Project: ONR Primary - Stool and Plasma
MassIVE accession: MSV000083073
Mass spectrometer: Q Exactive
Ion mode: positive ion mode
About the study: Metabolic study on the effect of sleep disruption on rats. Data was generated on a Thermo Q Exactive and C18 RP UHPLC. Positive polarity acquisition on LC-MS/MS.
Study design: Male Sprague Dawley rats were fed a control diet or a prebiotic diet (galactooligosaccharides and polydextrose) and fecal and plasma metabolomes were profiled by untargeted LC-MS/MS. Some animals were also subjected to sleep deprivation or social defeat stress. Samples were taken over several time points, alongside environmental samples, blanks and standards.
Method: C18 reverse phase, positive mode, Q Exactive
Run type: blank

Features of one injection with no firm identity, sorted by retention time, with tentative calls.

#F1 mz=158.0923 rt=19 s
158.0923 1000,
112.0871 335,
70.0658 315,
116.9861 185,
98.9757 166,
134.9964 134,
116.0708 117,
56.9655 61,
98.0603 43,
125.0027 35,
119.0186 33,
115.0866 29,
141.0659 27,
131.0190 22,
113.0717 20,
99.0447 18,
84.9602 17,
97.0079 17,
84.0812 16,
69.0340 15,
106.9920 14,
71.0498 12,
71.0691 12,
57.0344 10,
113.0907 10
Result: C6H12N3O2+; most likely C6H11N3O2 as [M+H]+. No structure assigned.
Candidates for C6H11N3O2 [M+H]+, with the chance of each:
- NC1=NCCCC(C(=O)O)N1 0.18
- none of these 0.82
Annotated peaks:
- 69.0340 = C4H5O+
- 70.0658 = C4H8N+
- 84.0812 = C5H10N+
- 98.0603 = C5H8NO+
- 99.0447 = C5H7O2+
- 112.0871 = C5H10N3+
- 113.0717 = C5H9N2O+
- 115.0866 = C5H11N2O+
- 116.0708 = C5H10NO2+
- 141.0659 = C6H9N2O2+
- 158.0923 = precursor

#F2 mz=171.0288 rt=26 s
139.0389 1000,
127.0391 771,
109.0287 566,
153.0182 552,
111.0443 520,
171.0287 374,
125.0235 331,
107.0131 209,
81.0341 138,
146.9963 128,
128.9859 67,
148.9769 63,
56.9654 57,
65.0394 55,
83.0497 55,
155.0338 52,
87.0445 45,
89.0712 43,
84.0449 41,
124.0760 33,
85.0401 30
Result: C7H7O5+; most likely C7H6O5 as [M+H]+. No structure assigned.
Candidates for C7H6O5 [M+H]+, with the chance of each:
- Gallic acid, O=C(O)c1cc(O)c(O)c(O)c1 0.13
- none of these 0.87
Annotated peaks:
- 65.0394 = C5H5+
- 81.0341 = C5H5O+
- 83.0497 = C5H7O+
- 87.0445 = C4H7O2+
- 109.0287 = C6H5O2+
- 125.0235 = C6H5O3+
- 127.0391 = C6H7O3+
- 153.0182 = C7H5O4+
- 171.0287 = precursor

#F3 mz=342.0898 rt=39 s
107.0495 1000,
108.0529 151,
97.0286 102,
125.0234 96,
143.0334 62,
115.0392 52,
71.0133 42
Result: Tentative formulas, best first: C17H16N3O3S+ (76% of fragment height). Low-mass fragments fit 125.0234 C6H5O3+, 115.0392 C5H7O3+, 107.0495 C7H7O+, 97.0286 C5H5O2+.

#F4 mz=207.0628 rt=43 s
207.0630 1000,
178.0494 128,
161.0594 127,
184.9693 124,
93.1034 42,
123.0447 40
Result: Best ion formula, uncertain: C9H12NaO4+. This ion alone may not settle the call.

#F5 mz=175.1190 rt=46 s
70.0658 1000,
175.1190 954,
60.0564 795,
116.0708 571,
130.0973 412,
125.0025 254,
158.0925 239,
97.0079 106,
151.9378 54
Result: Tentatively Arginine, NC(N)=NCCCC(N)C(=O)O (C6H14N4O2, [M+H]+). Likely class: Carboxylic acids and derivatives.
Candidates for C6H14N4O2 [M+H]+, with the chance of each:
- Arginine, NC(N)=NCCCC(N)C(=O)O 0.68
- none of these 0.32
Annotated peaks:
- 70.0658 = C4H8N+
- 116.0708 = C5H10NO2+
- 130.0973 = C5H12N3O+
- 158.0925 = C6H12N3O2+
- 175.1190 = precursor

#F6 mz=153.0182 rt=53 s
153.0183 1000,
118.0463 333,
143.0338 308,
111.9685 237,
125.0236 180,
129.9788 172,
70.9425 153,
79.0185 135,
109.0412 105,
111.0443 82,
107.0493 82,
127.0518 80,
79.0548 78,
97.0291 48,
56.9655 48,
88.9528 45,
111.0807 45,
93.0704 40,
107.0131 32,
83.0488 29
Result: Best ion formula, uncertain: C7H5O4+.

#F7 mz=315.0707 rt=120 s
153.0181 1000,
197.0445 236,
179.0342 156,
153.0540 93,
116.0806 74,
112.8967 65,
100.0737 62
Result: Best ion formula, uncertain: C13H15O9+.
Annotated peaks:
- 153.0181 = C7H5O4+
- 153.0540 = C8H9O3+
- 179.0342 = C9H7O4+
- 197.0445 = C9H9O5+

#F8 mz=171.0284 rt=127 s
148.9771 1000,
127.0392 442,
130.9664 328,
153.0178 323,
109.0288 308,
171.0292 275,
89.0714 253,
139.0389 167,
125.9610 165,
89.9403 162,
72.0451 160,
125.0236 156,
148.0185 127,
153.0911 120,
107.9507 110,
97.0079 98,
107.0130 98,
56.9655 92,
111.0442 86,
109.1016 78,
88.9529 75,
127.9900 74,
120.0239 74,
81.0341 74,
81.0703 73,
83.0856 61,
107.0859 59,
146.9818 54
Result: C7H7O5+; most likely C7H6O5 as [M+H]+. No structure assigned. Some main peaks are unassigned, so the spectrum may be mixed.

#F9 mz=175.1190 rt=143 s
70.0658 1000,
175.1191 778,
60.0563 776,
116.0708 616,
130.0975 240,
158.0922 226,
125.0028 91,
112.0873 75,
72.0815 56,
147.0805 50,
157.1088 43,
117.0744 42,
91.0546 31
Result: Tentatively Arginine, NC(N)=NCCCC(N)C(=O)O (C6H14N4O2, [M+H]+). Likely class: Carboxylic acids and derivatives.
Candidates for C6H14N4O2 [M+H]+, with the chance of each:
- Arginine, NC(N)=NCCCC(N)C(=O)O 0.69
- none of these 0.31
Annotated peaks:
- 70.0658 = C4H8N+
- 72.0815 = C4H10N+
- 112.0873 = C5H10N3+
- 116.0708 = C5H10NO2+
- 130.0975 = C5H12N3O+
- 157.1088 = C6H13N4O+
- 158.0922 = C6H12N3O2+
- 175.1191 = precursor

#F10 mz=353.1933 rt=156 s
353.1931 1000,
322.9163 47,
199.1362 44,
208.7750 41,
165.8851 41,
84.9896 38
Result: Best ion formula, uncertain: C17H30NaO6+. This ion alone may not settle the call.

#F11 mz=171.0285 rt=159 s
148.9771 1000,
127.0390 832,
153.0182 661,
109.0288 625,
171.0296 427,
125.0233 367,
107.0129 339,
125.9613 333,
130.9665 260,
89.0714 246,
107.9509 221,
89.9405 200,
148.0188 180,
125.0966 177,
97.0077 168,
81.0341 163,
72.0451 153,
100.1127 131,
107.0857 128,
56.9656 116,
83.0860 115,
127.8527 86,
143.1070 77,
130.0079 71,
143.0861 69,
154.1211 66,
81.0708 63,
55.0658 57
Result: C7H7O5+; most likely C7H6O5 as [M+H]+. No structure assigned.

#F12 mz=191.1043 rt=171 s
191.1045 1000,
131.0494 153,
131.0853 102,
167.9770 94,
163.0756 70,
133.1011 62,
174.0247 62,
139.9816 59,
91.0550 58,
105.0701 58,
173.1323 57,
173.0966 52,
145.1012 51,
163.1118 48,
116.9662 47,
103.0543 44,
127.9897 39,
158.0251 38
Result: No confident match or formula.

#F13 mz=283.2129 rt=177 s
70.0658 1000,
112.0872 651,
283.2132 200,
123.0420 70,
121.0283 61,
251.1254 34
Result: Low-mass fragments fit 112.0872 C5H10N3+.

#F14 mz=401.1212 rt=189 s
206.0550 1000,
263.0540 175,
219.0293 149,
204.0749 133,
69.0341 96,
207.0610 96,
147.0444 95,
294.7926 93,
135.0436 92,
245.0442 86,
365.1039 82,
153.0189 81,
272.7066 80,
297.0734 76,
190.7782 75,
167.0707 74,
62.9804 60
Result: Best ion formula, uncertain: C24H18NO5+. The selected precursor is its M+1 isotope peak.

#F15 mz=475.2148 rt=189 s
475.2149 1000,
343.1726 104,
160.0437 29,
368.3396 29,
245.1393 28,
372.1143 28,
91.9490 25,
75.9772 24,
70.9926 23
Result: Best ion formula, uncertain: C20H36NaO11+.

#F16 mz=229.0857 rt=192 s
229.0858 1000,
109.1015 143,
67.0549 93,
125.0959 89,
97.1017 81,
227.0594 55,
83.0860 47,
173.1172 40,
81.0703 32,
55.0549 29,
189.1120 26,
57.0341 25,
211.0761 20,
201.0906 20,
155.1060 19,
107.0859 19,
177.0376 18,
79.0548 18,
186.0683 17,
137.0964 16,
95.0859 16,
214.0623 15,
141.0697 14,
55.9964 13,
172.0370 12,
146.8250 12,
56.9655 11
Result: The ion is C14H13O3+.

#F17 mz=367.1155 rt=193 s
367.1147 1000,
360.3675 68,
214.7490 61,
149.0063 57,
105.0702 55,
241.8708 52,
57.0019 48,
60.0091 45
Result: Best ion formula, uncertain: C19H20NaO6+. This ion alone may not settle the call.

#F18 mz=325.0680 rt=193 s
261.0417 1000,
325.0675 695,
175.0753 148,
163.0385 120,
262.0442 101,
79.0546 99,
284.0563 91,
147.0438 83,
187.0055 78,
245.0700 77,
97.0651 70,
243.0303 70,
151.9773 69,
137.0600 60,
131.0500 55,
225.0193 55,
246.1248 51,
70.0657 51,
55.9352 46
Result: The ion is C16H14NaO6+. This ion alone may not settle the call.

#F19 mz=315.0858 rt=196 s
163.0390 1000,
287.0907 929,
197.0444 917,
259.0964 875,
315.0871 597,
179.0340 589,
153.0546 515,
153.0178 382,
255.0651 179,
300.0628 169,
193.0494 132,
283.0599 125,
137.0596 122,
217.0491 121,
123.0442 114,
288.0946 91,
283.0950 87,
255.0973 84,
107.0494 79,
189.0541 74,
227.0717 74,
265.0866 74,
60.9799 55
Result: C17H15O6+; most likely C17H14O6 as [M+H]+. No structure assigned.
Annotated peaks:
- 107.0494 = C7H7O+
- 123.0442 = C7H7O2+
- 137.0596 = C8H9O2+
- 153.0178 = C7H5O4+
- 153.0546 = C8H9O3+
- 163.0390 = C9H7O3+
- 179.0340 = C9H7O4+
- 189.0541 = C11H9O3+
- 193.0494 = C10H9O4+
- 197.0444 = C9H9O5+
- 217.0491 = C12H9O4+
- 255.0651 = C15H11O4+
- 259.0964 = C15H15O4+
- 283.0599 = C16H11O5+
- 300.0628 = C16H12O6+•
- 315.0871 = precursor
